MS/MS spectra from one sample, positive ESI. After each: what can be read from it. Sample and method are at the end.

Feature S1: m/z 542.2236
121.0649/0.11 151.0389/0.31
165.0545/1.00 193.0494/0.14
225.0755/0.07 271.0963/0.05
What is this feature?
Tentatively Ligstroside, CC=C1C(OC2OC(CO)C(O)C(O)C2O)OC=C(C(=O)OC)C1CC(=O)OCCc1ccc(O)cc1 or a related isomer (C25H32O12, [M+NH4]+). Class: Prenol lipids. Confidence 0.52. RT 311 s.
Assigned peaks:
  121.0649 = C8H9O+
  151.0389 = C8H7O3+
  165.0545 = C9H9O3+
  193.0494 = C10H9O4+
  225.0755 = C11H13O5+
  271.0963 = C16H15O4+
Structure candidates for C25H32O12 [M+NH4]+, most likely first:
  Ligstroside, CC=C1C(OC2OC(CO)C(O)C(O)C2O)OC=C(C(=O)OC)C1CC(=O)OCCc1ccc(O)cc1: 0.24
  CC=C1C(OC2OC(CO)C(O)C(O)C2O)OC=C(C(=O)OC)C1CC(=O)Oc1ccc(CCO)cc1: 0.09
  not listed: 0.67

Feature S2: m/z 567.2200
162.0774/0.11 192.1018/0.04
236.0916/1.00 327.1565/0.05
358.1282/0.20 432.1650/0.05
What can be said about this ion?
Small ions: 162.0774 C7H8N5+. Candidate ion formulas, none certain: C27H31N6O8+ 0.28. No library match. RT 286 s.

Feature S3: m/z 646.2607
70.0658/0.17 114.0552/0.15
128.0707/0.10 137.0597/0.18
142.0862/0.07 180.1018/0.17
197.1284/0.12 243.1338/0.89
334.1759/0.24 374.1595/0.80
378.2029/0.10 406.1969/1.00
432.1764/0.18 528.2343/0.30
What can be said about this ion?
Small ions: 142.0862 C7H12NO2+, 128.0707 C6H10NO2+, 114.0552 C5H8NO2+. Candidate ion formulas, none certain: C31H40N3O12+ 0.16. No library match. RT 276 s.

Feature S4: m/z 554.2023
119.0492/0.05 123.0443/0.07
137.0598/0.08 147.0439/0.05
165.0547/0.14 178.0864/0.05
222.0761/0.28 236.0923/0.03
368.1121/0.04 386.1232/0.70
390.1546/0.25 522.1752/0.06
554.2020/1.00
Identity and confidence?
Candidate ion formulas, none certain: C29H32NO10+ 0.87. If C29H32NO10+: peaks explained: 522.1752 C28H28NO9+, 390.1546 C20H24NO7+, 386.1232 C20H20NO7+, 368.1121 C20H18NO6+, 236.0923 C12H14NO4+, 222.0761 C11H12NO4+, 178.0864 C10H12NO2+, 165.0547 C9H9O3+, 147.0439 C9H7O2+, 123.0443 C7H7O2+, 119.0492 C8H7O+. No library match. RT 286 s.

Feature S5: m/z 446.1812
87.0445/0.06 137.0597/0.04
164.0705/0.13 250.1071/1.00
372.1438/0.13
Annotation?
Ion formula probably C23H28NO8+. Confidence 0.80. RT 318 s.
Assigned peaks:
  87.0445 = C4H7O2+
  164.0705 = C9H10NO2+
  250.1071 = C13H16NO4+
  372.1438 = C20H22NO6+

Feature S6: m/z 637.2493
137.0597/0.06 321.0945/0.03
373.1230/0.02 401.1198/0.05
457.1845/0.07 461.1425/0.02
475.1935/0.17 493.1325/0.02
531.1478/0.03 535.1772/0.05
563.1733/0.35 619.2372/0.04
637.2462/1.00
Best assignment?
Likely formula C29H42O14 ([M+Na]+, ion C29H42NaO14+). Class: Prenol lipids. Confidence 0.90. RT 359 s.
Assigned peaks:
  321.0945 = C14H18NaO7+
  401.1198 = C19H22NaO8+
  457.1845 = C23H30NaO8+
  461.1425 = C21H26NaO10+
  475.1935 = C23H32NaO9+
  493.1325 = C21H26NaO12+
  535.1772 = C24H32NaO12+
  563.1733 = C25H32NaO13+
  619.2372 = C29H40NaO13+
  637.2462 = C29H42NaO14+ (precursor)

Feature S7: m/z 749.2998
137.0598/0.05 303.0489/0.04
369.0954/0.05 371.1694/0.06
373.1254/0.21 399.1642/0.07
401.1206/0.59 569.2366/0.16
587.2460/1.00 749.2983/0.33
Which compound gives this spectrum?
Likely formula C35H50O16 ([M+Na]+, ion C35H50NaO16+). Another ion of the same compound would help confirm this. Confidence 0.82. RT 353 s.
Assigned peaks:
  303.0489 = C15H11O7+
  369.0954 = C18H18NaO7+
  371.1694 = C18H27O8+
  373.1254 = C18H22NaO7+
  399.1642 = C19H27O9+
  401.1206 = C19H22NaO8+
  569.2366 = C29H38NaO10+
  587.2460 = C29H40NaO11+
  749.2983 = C35H50NaO16+ (precursor)

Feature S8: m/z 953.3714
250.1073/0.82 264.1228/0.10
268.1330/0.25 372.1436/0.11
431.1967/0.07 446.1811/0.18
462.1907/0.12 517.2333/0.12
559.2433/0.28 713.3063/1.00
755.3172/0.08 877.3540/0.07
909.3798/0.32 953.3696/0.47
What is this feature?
Mass differences fit CO2 to 909.3798. No formula scored well. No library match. RT 353 s.

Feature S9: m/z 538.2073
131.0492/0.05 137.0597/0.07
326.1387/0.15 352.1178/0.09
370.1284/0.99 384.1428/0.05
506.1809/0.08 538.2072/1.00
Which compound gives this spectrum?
Likely formula C29H31NO9 ([M+H]+, ion C29H32NO9+). Confidence 0.83. RT 326 s.
Assigned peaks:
  131.0492 = C9H7O+
  326.1387 = C19H20NO4+
  352.1178 = C20H18NO5+
  370.1284 = C20H20NO6+
  506.1809 = C28H28NO8+
  538.2072 = C29H32NO9+ (precursor)

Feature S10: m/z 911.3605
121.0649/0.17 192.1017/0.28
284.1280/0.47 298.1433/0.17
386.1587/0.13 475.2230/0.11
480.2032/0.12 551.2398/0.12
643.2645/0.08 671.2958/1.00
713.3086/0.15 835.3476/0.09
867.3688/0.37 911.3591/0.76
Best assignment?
Mass differences fit CO2 to 867.3688. Small ions: 121.0649 C8H9O+. No formula scored well. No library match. RT 336 s.

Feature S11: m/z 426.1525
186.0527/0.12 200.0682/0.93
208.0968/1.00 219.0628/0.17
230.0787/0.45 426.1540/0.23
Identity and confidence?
Candidate ion formulas, none certain: C21H25NNaO7+ 0.65; C16H29NO10P+ 0.26. Top candidate: [M+Na]+ of C21H25NO7. If C21H25NNaO7+: fragment formulas: 230.0787 C11H13NNaO3+, 219.0628 C10H12NaO4+, 208.0968 C11H14NO3+, 200.0682 C10H11NNaO2+, 186.0527 C9H9NNaO2+. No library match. RT 368 s.

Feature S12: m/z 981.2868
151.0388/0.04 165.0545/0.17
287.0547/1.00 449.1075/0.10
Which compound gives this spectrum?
Ion formula probably C44H53O25+. Class: Flavonoids. Confidence 0.80. RT 294 s.
Assigned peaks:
  151.0388 = C8H7O3+
  165.0545 = C9H9O3+
  287.0547 = C15H11O6+
  449.1075 = C21H21O11+

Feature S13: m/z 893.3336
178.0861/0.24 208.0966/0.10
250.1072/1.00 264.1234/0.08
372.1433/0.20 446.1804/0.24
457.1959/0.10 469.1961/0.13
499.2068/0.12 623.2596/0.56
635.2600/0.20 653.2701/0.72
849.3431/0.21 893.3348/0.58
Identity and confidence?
Mass differences fit CO2 to 849.3431. No formula scored well. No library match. RT 305 s.

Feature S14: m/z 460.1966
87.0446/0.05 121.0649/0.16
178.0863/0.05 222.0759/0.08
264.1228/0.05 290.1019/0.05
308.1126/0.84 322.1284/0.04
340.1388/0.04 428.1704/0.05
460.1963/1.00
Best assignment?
Ion formula probably C24H30NO8+. Another ion of the same compound would help confirm this. Confidence 0.66. RT 282 s.
Assigned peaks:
  87.0446 = C4H7O2+
  121.0649 = C8H9O+
  178.0863 = C10H12NO2+
  222.0759 = C11H12NO4+
  264.1228 = C14H18NO4+
  290.1019 = C15H16NO5+
  308.1126 = C15H18NO6+
  322.1284 = C16H20NO6+
  340.1388 = C16H22NO7+
  428.1704 = C23H26NO7+
  460.1963 = C24H30NO8+ (precursor)

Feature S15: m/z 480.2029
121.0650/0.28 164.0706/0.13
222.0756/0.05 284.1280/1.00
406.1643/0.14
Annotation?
Small ions: 121.0650 C8H9O+. Candidate ion formulas, none certain: C27H30NO7+ 0.21. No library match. RT 370 s.

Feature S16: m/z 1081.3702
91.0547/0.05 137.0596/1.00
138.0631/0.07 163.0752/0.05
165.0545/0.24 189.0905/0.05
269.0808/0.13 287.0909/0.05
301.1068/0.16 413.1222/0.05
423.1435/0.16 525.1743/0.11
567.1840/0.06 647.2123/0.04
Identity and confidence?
Small ions: 91.0547 C7H7+. No formula scored well. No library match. RT 303 s.

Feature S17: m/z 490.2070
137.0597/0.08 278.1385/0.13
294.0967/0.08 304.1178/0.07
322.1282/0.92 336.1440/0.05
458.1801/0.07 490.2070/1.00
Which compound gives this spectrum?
Candidate ion formulas, none certain: C25H32NO9+ 0.90. If C25H32NO9+: peaks explained: 458.1801 C24H28NO8+, 336.1440 C17H22NO6+, 322.1282 C16H20NO6+, 304.1178 C16H18NO5+, 294.0967 C14H16NO6+, 278.1385 C15H20NO4+. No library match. RT 290 s.

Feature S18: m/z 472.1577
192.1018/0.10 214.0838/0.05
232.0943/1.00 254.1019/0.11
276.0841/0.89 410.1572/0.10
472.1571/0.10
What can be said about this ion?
Candidate ion formulas, none certain: C22H27NNaO9+ 0.58. Top candidate: [M+Na]+ of C22H27NO9. If C22H27NNaO9+: fragment formulas: 410.1572 C21H25NNaO6+, 276.0841 C12H15NNaO5+, 254.1019 C12H16NO5+, 232.0943 C11H15NNaO3+, 214.0838 C11H13NNaO2+, 192.1018 C11H14NO2+. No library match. RT 319 s.

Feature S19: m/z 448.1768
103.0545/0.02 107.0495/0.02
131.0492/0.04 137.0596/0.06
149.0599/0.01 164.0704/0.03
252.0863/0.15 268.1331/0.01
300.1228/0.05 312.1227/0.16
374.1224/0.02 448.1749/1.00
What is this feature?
Small ions: 107.0495 C7H7O+, 103.0545 C8H7+. No formula scored well. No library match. RT 313 s.

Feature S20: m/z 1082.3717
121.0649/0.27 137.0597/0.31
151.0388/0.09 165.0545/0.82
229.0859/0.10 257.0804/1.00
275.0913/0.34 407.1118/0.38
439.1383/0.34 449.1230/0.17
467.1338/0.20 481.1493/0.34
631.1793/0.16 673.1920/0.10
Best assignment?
Small ions: 121.0649 C8H9O+. No formula scored well. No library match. RT 340 s.

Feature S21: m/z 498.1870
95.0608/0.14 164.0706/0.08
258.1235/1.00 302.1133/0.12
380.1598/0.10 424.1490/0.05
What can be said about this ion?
Ion formula probably C25H28N3O8+. Another ion of the same compound would help confirm this. Confidence 0.60. RT 279 s.
Assigned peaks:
  95.0608 = C5H7N2+
  164.0706 = C9H10NO2+
  258.1235 = C14H16N3O2+
  302.1133 = C15H16N3O4+
  380.1598 = C21H22N3O4+

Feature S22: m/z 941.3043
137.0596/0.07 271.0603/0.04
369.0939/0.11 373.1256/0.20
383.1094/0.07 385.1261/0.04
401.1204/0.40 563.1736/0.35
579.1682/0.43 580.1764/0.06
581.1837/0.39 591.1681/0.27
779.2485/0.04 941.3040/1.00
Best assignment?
Ion formula probably C44H54NaO21+. Confidence 0.66. RT 354 s.
Assigned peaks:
  271.0603 = C15H11O5+
  369.0939 = C18H18NaO7+
  373.1256 = C18H22NaO7+
  383.1094 = C19H20NaO7+
  385.1261 = C19H22NaO7+
  401.1204 = C19H22NaO8+
  563.1736 = C25H32NaO13+
  579.1682 = C25H32NaO14+
  580.1764 = C25H33NaO14+•
  581.1837 = C25H34NaO14+
  591.1681 = C26H32NaO14+
  941.3040 = C44H54NaO21+ (precursor)

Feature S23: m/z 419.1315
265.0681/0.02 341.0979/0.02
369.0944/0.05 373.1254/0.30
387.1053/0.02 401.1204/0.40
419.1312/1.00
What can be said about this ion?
Likely formula C19H24O9 ([M+Na]+, ion C19H24NaO9+). Confidence 0.88. RT 345 s.
Assigned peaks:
  265.0681 = C11H14NaO6+
  373.1254 = C18H22NaO7+
  387.1053 = C18H20NaO8+
  401.1204 = C19H22NaO8+
  419.1312 = C19H24NaO9+ (precursor)
Structure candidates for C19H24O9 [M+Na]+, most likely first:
  CC=C(C=O)C(CC(=O)OCCc1ccc(O)c(O)c1)C(C(=O)OC)C(O)O: 0.45
  not listed: 0.55

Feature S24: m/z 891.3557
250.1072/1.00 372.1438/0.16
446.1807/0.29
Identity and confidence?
Ion formula probably C46H55N2O16+. Another ion of the same compound would help confirm this. Confidence 0.57. RT 277 s.
Assigned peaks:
  250.1072 = C13H16NO4+
  372.1438 = C20H22NO6+
  446.1807 = C23H28NO8+

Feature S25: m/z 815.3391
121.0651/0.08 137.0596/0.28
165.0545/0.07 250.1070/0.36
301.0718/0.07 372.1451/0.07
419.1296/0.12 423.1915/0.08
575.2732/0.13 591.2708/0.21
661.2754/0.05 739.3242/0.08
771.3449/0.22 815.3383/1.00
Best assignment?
Small ions: 121.0651 C8H9O+. No formula scored well. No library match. RT 336 s.

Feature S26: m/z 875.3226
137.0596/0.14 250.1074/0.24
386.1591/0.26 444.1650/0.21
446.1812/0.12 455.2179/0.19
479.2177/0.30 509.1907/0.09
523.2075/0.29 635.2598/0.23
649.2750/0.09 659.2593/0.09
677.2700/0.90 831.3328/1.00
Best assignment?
Mass differences fit CO2 to 831.3328. No formula scored well. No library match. RT 281 s.

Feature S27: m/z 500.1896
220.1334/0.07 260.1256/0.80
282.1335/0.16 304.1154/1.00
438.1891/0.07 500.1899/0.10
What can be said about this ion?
Candidate ion formulas, none certain: C19H35NO12P+ 0.34; C24H31NNaO9+ 0.18. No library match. RT 360 s.

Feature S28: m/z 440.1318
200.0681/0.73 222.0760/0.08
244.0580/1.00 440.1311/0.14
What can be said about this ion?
Candidate ion formulas, none certain: C21H23NNaO8+ 0.65; C17H27ClNO10+ 0.09. Top candidate: [M+Na]+ of C21H23NO8. If C21H23NNaO8+: fragment formulas: 244.0580 C11H11NNaO4+, 222.0760 C11H12NO4+, 200.0681 C10H11NNaO2+. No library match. RT 364 s.

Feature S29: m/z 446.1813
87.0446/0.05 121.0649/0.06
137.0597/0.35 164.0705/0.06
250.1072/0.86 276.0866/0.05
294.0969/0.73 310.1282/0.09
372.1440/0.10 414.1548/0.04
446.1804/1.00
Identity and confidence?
Ion formula probably C23H28NO8+. A better scan would help confirm this. Confidence 0.78. RT 286 s.
Assigned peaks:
  87.0446 = C4H7O2+
  121.0649 = C8H9O+
  164.0705 = C9H10NO2+
  250.1072 = C13H16NO4+
  276.0866 = C14H14NO5+
  294.0969 = C14H16NO6+
  310.1282 = C15H20NO6+
  372.1440 = C20H22NO6+
  414.1548 = C22H24NO7+
  446.1804 = C23H28NO8+ (precursor)

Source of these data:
Sample origin: Olea europaea
Instrument: Orbitrap Fusion
Setting: botanical garden, adult live plants
Material: leaf
Dataset: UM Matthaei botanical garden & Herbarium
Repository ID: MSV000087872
